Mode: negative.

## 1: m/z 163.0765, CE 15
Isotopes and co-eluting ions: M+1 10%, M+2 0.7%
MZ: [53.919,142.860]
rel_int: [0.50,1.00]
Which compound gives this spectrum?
Ion formula probably C10H11O2-. May be an in-source fragment. Some main peaks are unassigned, so the spectrum may be mixed. Eluted at 5.8 min.

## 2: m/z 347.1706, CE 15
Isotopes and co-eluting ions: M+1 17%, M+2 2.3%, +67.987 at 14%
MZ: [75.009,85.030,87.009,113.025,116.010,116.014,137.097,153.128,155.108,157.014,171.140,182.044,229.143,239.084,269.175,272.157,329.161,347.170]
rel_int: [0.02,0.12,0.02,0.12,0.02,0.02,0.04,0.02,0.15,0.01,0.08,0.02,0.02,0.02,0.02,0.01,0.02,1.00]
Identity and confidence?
Peaks explained: 171.140 C10H19O2-, 155.108 C9H15O2-, 113.025 C5H5O3-, 85.030 C4H5O2-. Likely formula C16H28O8 ([M-H]-, ion C16H27O8-). Eluted at 5.8 min.
Structure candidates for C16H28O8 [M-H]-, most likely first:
- 6-decanoyloxy-3,4,5-trihydroxyoxane-2-carboxylic acid, CCCCCCCCCC(=O)OC1OC(C(=O)O)C(O)C(O)C1O (in silico) 11%
- CC1CCC(C(C)(C)O)C(OC2OC(C(=O)O)C(O)C(O)C2O)C1 9%
- CC1CCC(OC2OC(C(=O)O)C(O)C(O)C2O)(C(C)C)C(O)C1 7%
- none of these 73%

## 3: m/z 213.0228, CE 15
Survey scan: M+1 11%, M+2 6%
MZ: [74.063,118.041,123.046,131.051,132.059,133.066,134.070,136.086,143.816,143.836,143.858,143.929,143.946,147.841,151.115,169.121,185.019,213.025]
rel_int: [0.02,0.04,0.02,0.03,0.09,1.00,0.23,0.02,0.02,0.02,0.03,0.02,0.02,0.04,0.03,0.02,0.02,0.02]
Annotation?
Ion formula probably C9H9O4S-. This scan alone may not settle the call. Eluted at 5.8 min.

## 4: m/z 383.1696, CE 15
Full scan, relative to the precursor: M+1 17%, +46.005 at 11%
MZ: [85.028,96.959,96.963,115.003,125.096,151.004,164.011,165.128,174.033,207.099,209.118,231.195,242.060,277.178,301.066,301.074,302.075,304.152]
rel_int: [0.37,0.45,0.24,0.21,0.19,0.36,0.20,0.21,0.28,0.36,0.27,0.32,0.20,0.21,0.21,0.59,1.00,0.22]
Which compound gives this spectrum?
Ion formula probably C19H27O8-. This scan alone may not settle the call. Eluted at 5.8 min.

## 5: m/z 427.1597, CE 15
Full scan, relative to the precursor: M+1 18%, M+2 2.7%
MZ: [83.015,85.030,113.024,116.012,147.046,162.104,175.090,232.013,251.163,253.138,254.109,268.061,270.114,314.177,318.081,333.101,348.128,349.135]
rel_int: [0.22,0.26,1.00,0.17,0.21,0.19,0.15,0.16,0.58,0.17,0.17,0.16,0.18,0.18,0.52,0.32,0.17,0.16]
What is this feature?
Ion formula probably C20H27O10-. This scan alone may not settle the call. Eluted at 5.9 min.

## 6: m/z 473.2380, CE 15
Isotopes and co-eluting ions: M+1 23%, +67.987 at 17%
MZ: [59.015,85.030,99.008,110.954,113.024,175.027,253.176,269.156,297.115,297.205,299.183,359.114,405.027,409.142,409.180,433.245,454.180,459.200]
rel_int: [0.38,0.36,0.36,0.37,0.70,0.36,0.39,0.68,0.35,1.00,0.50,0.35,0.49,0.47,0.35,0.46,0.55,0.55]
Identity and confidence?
Ion formula probably C23H37O10-. This scan alone may not settle the call. Some main peaks are unassigned, so the spectrum may be mixed. Eluted at 5.9 min.

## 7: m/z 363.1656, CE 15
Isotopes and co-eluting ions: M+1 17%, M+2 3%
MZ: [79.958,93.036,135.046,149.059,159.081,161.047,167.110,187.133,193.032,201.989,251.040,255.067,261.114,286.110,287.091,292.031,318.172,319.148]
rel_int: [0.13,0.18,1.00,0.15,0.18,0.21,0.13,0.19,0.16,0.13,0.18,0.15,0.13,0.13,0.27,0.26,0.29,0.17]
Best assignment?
Ion formula probably C16H27O9-. Some main peaks are unassigned, so the spectrum may be mixed. Eluted at 5.9 min.

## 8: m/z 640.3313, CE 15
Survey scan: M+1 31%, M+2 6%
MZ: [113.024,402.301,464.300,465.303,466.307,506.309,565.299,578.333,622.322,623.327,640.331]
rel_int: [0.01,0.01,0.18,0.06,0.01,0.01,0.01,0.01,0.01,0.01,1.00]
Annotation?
Main product ions: 622.322 C32H48NO11-, 578.333 C31H48NO9-, 464.300 C26H42NO6-. Ion formula probably C32H50NO12-. Eluted at 5.9 min.

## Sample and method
MS platform: Waters SYNAPT G2-S
